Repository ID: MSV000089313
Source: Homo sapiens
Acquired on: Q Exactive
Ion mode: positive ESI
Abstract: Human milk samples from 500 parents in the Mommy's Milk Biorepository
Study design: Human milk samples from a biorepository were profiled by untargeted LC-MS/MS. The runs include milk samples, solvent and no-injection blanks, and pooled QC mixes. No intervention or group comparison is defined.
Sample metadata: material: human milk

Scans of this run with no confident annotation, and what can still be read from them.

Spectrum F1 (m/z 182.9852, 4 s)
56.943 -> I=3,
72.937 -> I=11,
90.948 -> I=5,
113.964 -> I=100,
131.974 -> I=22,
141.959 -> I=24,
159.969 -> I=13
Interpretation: Reads as inorganic or metal-containing ion.

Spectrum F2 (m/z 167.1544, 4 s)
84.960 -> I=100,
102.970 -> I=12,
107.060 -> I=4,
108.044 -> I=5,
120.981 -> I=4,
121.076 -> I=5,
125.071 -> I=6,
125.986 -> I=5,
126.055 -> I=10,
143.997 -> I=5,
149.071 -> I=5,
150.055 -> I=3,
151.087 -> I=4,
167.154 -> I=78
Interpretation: Ion formula probably C10H19N2+. The call may need more than this one scan. Some main peaks are unassigned, so the spectrum may be mixed.

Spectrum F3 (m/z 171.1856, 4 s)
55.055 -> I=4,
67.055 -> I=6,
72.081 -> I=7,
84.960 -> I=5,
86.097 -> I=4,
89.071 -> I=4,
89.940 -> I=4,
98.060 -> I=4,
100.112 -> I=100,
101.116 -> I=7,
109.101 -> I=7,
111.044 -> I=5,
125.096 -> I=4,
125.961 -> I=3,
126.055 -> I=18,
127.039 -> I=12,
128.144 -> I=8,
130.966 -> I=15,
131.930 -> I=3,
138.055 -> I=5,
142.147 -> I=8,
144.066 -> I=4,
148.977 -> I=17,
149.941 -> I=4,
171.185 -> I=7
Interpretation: Likely formula C10H22N2 ([M+H]+, ion C10H23N2+). A better scan would help confirm this.
Fragment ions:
- m/z 67.055 C5H7+
- m/z 72.081 C4H10N+ (C6H13N lost)
- m/z 100.112 C6H14N+ (C4H9N lost)
- m/z 128.144 C8H18N+ (C2H5N lost)
- m/z 171.185 C10H23N2+ precursor

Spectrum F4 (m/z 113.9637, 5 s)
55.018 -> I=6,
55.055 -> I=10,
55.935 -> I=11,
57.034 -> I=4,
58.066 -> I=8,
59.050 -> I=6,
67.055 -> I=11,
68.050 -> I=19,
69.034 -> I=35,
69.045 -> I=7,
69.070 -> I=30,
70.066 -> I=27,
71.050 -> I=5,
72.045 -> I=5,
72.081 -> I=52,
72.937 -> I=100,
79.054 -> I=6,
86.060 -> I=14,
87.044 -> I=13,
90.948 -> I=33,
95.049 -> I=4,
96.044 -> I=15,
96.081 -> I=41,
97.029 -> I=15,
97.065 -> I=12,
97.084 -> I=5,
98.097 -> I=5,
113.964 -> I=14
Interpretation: Reads as iron adduct ion (FeC2H4NO+). A better scan would help confirm this.

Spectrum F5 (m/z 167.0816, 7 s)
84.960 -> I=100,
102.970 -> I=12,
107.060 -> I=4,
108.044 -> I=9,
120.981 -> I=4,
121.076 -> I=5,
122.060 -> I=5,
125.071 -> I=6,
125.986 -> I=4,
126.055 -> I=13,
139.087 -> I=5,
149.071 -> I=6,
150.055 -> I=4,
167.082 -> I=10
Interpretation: Likely formula C8H10N2O2 ([M+H]+, ion C8H11N2O2+). Some main peaks are unassigned, so the spectrum may be mixed.

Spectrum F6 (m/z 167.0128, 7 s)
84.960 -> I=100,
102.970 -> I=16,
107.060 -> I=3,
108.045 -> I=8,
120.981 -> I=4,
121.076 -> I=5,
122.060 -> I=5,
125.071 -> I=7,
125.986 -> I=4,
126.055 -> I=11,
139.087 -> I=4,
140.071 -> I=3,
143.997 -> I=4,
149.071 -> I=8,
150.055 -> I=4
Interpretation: Reads as calcium adduct ion (CaC5H7N2O2+).

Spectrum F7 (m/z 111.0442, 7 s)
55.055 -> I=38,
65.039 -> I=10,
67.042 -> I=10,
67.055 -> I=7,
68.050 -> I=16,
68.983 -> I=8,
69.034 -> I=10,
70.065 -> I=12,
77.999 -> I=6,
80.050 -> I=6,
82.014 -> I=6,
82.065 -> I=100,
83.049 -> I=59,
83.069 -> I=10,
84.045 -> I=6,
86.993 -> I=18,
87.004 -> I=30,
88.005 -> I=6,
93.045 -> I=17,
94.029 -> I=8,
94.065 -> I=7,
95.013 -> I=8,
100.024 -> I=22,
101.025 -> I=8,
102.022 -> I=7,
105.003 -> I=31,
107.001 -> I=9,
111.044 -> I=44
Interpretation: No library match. Formula: undetermined. Losses from the precursor: CO to 83.049, CH2O2 to 65.039. Small ions: 95.013 C5H3O2+, 83.049 C5H7O+, 69.034 C4H5O+, 65.039 C5H5+.

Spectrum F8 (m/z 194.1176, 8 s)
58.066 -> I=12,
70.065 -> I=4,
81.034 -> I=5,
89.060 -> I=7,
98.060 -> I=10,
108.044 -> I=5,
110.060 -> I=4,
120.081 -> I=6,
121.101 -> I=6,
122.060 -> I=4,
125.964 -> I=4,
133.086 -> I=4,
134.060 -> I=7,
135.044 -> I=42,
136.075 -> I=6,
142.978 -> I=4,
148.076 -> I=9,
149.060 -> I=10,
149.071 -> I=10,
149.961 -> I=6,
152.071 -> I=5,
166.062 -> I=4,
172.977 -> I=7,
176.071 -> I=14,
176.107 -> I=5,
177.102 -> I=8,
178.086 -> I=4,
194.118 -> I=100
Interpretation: Likely formula C11H15NO2 ([M+H]+, ion C11H16NO2+).
Fragment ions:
- m/z 58.066 C3H8N+
- m/z 70.065 C4H8N+
- m/z 81.034 C5H5O+
- m/z 98.060 C5H8NO+ (C6H8O lost)
- m/z 108.044 C6H6NO+ (C5H10O lost)
- m/z 110.060 C6H8NO+ (C5H8O lost)
- m/z 120.081 C8H10N+ (C3H6O2 lost)
- m/z 121.101 C9H13+ (C2H3NO2 lost)
- m/z 122.060 C7H8NO+ (C4H8O lost)
- m/z 134.060 C8H8NO+ (C3H8O lost)
- m/z 135.044 C8H7O2+ (C3H9N lost)
- m/z 136.075 C8H10NO+ (C3H6O lost)
- m/z 148.076 C9H10NO+ (C2H6O lost)
- m/z 149.060 C9H9O2+ (C2H7N lost)
- m/z 152.071 C8H10NO2+ (C3H6 lost)
- m/z 176.107 C11H14NO+ (H2O lost)
- m/z 178.086 C10H12NO2+ (CH4 lost)
- m/z 194.118 C11H16NO2+ precursor
Candidates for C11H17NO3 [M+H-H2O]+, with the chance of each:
- 0.17 isoproterenol, CC(C)NCC(O)c1ccc(O)c(O)c1
- 0.83 not listed

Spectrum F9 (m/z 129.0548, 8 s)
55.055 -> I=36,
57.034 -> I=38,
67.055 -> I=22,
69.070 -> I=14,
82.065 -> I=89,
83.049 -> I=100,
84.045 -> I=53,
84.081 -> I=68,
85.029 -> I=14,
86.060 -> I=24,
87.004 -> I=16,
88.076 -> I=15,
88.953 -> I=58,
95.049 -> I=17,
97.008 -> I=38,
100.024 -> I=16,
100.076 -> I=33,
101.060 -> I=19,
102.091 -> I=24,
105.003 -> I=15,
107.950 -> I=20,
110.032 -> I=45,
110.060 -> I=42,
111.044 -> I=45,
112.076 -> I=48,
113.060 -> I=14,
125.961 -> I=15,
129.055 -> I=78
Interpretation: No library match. Formula: undetermined. Losses from the precursor: H2O to 111.044, CO to 101.060, CH2O2 to 83.049, C2H2O3 to 55.055. Small ions: 113.060 C6H9O2+, 111.044 C6H7O2+, 101.060 C5H9O2+, 95.049 C6H7O+, 85.029 C4H5O2+, 84.045 C4H6NO+, 83.049 C5H7O+, 69.070 C5H9+, 67.055 C5H7+, 57.034 C3H5O+.

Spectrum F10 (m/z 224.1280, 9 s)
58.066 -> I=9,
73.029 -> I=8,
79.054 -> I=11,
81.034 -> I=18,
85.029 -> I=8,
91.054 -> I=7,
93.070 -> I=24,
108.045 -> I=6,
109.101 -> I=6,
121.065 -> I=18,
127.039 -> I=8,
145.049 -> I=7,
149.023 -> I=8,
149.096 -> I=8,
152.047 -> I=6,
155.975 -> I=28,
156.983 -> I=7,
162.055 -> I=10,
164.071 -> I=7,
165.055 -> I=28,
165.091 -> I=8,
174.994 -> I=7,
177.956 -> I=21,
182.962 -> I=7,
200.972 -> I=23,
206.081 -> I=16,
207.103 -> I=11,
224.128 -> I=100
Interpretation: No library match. Formula: undetermined. Losses from the precursor: NH3 to 207.103, C3H9N to 165.055, C2H5NO2 to 149.096. Small ions: 165.091 C10H13O2+, 149.096 C10H13O+, 127.039 C6H7O3+, 121.065 C8H9O+, 109.101 C8H13+, 108.045 C6H6NO+, 93.070 C7H9+, 91.054 C7H7+, 85.029 C4H5O2+, 81.034 C5H5O+, 79.054 C6H7+, 73.029 C3H5O2+, 58.066 C3H8N+.

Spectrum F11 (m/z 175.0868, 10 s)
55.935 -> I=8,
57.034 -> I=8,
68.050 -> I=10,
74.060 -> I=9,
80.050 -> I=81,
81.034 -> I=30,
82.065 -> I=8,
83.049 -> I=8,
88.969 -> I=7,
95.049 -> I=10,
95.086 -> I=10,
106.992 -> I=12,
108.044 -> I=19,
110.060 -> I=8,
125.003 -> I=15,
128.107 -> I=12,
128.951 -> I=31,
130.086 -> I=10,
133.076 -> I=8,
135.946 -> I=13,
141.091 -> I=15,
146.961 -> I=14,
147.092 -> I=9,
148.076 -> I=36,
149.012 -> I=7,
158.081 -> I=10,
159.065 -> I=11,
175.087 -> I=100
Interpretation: Ion formula probably C10H11N2O+. A better scan would help confirm this.
Fragment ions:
- m/z 57.034 C3H5O+
- m/z 68.050 C4H6N+
- m/z 80.050 C5H6N+ (C5H5NO lost)
- m/z 81.034 C5H5O+ (C5H6N2 lost)
- m/z 82.065 C5H8N+ (C5H3NO lost)
- m/z 83.049 C5H7O+ (C5H4N2 lost)
- m/z 95.049 C6H7O+ (C4H4N2 lost)
- m/z 108.044 C6H6NO+ (C4H5N lost)
- m/z 110.060 C6H8NO+ (C4H3N lost)
- m/z 133.076 C8H9N2+ (C2H2O lost)
- m/z 147.092 C9H11N2+ (CO lost)
- m/z 148.076 C9H10NO+ (HCN lost)
- m/z 175.087 C10H11N2O+ precursor

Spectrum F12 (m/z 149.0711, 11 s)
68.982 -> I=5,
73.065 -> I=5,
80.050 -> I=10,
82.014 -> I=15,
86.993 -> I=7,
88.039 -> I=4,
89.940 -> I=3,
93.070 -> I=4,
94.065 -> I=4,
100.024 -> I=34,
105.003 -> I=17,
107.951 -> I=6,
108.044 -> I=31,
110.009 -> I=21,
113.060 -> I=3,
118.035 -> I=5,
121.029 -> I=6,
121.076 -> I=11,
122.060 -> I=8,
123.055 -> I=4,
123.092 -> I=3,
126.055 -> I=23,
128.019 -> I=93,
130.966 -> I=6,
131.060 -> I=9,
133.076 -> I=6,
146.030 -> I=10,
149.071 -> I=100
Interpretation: Ion formula C8H9N2O+; adduct and structure open. A better scan would help confirm this. Some main peaks are unassigned, so the spectrum may be mixed.

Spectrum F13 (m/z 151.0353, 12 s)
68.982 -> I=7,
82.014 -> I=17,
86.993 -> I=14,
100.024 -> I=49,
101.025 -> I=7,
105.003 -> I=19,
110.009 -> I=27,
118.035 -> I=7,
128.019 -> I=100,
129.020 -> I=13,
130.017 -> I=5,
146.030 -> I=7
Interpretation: Reads as magnesium adduct ion (MgC5H7N2O2+).

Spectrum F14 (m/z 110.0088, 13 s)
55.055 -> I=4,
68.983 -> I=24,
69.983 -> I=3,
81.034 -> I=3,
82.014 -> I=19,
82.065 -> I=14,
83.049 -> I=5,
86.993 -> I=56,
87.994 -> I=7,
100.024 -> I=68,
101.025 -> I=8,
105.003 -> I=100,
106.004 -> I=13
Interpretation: Reads as magnesium adduct ion (MgC3H4NO2+).

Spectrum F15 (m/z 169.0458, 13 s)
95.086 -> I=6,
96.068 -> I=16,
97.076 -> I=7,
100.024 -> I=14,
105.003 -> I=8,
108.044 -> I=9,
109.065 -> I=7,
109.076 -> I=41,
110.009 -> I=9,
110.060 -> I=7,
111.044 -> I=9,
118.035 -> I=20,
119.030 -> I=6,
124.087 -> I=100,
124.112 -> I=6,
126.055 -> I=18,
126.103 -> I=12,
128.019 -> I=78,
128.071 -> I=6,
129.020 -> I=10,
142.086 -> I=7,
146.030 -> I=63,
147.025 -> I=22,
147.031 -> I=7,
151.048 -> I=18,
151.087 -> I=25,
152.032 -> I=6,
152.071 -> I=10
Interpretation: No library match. Formula: undetermined.

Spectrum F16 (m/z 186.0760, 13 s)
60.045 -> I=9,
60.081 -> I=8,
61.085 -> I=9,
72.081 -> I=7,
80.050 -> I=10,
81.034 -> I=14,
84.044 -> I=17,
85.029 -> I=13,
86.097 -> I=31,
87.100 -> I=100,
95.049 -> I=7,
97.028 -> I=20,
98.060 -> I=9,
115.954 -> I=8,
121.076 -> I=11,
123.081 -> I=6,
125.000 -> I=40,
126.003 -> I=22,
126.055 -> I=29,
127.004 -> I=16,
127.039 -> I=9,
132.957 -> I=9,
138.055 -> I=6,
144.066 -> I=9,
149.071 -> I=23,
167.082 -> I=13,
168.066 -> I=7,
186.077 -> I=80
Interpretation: Ion formula C8H12NO4+; adduct and structure open. A better scan would help confirm this.

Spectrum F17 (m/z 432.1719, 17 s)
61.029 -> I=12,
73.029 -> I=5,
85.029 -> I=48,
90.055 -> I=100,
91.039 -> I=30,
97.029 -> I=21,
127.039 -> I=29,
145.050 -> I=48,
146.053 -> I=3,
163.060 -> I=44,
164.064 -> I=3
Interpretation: Ion formula probably C15H30NO13+.
Fragment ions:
- m/z 61.029 C2H5O2+
- m/z 73.029 C3H5O2+
- m/z 85.029 C4H5O2+
- m/z 91.039 C3H7O3+
- m/z 97.029 C5H5O2+
- m/z 127.039 C6H7O3+
- m/z 145.050 C6H9O4+
- m/z 163.060 C6H11O5+

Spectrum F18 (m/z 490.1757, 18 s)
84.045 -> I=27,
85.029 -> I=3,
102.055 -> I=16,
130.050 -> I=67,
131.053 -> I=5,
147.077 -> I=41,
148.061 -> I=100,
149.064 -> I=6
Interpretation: Reads as magnesium adduct ion (MgC17H30N4O11+).

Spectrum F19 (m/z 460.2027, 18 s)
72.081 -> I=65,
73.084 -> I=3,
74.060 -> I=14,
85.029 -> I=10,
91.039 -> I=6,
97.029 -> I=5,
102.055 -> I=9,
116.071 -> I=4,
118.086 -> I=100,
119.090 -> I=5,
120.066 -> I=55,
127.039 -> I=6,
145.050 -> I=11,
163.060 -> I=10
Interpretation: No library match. Ranked ion formulas (unconfirmed): C17H34NO13+ (score 0.85, explains 87%). If C17H34NO13+: assigned ions: 163.060 C6H11O5+, 145.050 C6H9O4+, 127.039 C6H7O3+, 97.029 C5H5O2+, 91.039 C3H7O3+, 85.029 C4H5O2+.
